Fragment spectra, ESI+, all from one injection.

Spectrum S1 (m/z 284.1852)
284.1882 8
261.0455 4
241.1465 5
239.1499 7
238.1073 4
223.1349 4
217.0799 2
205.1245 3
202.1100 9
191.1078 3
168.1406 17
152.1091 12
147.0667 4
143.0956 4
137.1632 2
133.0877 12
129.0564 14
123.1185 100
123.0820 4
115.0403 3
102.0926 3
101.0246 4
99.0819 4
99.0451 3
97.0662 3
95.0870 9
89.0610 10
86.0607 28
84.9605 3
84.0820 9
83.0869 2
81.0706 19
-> Ion formula probably C15H26NO4+. Another ion of the same compound would help confirm this. Some main peaks are unassigned, so the spectrum may be mixed. Retention time: 3.0 min.

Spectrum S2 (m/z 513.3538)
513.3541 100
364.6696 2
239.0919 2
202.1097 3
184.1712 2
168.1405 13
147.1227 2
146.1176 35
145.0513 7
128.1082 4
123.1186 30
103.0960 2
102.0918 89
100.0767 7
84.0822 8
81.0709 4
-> By mass alone: 145.0513 C7H5N4+, 102.0918 C5H12NO+, 100.0767 C5H10NO+. No confident formula. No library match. Retention time: 3.0 min.

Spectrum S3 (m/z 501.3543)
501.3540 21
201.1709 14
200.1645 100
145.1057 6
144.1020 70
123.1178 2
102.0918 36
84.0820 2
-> By mass alone: 102.0918 C5H12NO+. No confident formula. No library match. Retention time: 3.1 min.

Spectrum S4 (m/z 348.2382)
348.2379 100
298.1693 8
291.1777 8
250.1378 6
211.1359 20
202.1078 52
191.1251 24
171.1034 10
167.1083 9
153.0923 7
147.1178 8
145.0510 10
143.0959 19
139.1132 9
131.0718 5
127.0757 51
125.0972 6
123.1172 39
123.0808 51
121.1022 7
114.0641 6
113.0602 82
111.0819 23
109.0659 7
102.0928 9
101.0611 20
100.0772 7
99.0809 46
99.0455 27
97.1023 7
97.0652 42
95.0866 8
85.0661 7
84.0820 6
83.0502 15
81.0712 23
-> By mass alone: 147.1178 C11H15+, 127.0757 C7H11O2+, 123.0808 C8H11O+, 121.1022 C9H13+, 113.0602 C6H9O2+, 109.0659 C7H9O+, 99.0809 C6H11O+, 97.0652 C6H9O+. Formula candidates: C17H34NO6+ 0.39. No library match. Retention time: 3.1 min.

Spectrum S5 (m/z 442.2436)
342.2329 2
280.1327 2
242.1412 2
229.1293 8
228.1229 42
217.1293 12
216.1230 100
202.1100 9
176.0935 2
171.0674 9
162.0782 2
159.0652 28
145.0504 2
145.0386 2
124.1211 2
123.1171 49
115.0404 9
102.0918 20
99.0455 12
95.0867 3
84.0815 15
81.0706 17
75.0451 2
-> Ion formula probably C22H36NO8+. Another ion of the same compound would help confirm this. Estimated probability 0.60. Retention time: 3.1 min.

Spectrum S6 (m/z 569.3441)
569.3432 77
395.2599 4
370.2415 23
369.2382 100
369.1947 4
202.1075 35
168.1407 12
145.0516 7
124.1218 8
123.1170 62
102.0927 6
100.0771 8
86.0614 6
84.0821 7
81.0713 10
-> By mass alone: 145.0516 C7H5N4+. No confident formula. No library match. Retention time: 3.1 min.

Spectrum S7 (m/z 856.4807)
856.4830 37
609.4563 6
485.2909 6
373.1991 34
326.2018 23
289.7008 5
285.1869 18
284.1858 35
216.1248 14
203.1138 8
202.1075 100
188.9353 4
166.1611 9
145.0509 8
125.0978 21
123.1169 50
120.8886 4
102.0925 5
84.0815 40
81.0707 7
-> By mass alone: 84.0815 C5H10N+, 81.0707 C6H9+. Often a marker: 84.0815 (lysine or pipecolate immonium); isomers are possible. No confident formula. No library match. Retention time: 3.1 min.

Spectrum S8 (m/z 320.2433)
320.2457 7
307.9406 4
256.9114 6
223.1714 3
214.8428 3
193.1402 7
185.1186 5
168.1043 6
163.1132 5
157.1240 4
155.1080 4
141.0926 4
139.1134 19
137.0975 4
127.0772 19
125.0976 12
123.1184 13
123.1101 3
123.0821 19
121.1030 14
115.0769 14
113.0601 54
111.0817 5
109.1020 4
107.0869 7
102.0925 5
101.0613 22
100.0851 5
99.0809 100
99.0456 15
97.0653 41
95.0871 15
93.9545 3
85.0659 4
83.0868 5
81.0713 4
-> C16H34NO5+; most likely C16H30O5 as [M+NH4]+. No structure assigned. A better scan would help confirm this. Estimated probability 0.75. Retention time: 3.1 min.

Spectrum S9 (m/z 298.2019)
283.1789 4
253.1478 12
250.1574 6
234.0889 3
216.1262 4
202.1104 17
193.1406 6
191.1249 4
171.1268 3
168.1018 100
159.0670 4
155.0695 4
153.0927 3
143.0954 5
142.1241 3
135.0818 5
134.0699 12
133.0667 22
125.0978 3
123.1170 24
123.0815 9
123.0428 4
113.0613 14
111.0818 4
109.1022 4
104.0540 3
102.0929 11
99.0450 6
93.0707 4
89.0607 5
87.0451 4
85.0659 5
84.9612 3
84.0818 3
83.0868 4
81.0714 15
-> Ion formula probably C16H28NO4+. Estimated probability 0.81. Retention time: 3.1 min.

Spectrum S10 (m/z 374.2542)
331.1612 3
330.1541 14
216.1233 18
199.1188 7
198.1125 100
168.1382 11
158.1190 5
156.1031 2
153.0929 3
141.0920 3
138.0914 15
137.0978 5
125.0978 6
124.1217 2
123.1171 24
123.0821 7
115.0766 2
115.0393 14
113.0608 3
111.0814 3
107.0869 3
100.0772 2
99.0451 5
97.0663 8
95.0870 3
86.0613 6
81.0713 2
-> Composition C19H36NO6+; not identified further. A better scan would help confirm this. Estimated probability 0.91. Retention time: 3.1 min.

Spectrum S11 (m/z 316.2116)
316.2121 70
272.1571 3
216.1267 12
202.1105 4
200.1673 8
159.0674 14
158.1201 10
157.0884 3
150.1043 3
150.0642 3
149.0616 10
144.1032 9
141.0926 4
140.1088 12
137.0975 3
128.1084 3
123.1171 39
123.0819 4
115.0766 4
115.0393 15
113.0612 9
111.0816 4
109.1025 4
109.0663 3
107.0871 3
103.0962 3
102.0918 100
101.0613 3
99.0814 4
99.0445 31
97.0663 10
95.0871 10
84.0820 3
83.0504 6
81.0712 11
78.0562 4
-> Ion formula probably C16H30NO5+. Estimated probability 0.79. Retention time: 3.2 min.

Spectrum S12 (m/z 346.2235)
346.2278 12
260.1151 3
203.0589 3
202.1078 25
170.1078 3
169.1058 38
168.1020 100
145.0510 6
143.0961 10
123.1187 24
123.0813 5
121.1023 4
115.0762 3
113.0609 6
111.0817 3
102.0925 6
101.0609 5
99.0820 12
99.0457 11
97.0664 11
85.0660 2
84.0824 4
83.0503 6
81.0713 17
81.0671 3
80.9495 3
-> Composition C17H32NO6+; not identified further. A better scan would help confirm this. Estimated probability 0.91. Retention time: 3.2 min.

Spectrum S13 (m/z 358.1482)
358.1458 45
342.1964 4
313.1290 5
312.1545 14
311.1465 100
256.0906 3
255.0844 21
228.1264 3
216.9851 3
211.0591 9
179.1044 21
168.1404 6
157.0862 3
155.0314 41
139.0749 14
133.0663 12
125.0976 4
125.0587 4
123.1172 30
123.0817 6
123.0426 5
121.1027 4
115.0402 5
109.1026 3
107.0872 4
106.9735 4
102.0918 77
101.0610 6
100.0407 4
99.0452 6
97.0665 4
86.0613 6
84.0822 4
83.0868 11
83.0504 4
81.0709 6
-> By mass alone: 102.0918 C5H12NO+. No confident formula. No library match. Retention time: 3.2 min.

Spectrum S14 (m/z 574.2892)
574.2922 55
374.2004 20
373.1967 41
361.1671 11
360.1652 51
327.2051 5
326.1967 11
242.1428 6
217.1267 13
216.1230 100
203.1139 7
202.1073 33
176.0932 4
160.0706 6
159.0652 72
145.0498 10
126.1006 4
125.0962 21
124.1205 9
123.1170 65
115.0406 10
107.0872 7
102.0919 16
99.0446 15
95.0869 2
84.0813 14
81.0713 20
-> By mass alone: 102.0919 C5H12NO+, 99.0446 C5H7O2+, 84.0813 C5H10N+. No confident formula. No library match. Retention time: 3.2 min.

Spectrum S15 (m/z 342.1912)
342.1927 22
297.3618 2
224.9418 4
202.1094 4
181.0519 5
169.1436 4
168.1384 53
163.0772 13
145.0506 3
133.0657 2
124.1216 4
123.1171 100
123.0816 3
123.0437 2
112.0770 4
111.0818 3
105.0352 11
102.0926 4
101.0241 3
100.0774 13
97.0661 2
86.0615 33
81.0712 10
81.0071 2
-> Ion formula probably C17H28NO6+. Estimated probability 0.53. Retention time: 3.2 min.

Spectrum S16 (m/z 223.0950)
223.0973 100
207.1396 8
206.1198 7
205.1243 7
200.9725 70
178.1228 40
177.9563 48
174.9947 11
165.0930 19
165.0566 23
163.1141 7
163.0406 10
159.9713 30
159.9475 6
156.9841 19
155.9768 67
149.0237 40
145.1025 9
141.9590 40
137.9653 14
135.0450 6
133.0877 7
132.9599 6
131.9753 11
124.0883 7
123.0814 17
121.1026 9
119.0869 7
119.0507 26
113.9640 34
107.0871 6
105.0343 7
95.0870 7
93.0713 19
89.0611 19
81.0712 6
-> By mass alone: 123.0814 C8H11O+. No confident formula. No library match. Retention time: 3.2 min.

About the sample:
Listed for the study as a whole: Homo sapiens, environmental samples
Mass spectrometer: Orbitrap (Q-Exactive)
Preparation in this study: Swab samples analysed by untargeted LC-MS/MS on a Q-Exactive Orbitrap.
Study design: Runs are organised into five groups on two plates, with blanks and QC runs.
Material: swab
MassIVE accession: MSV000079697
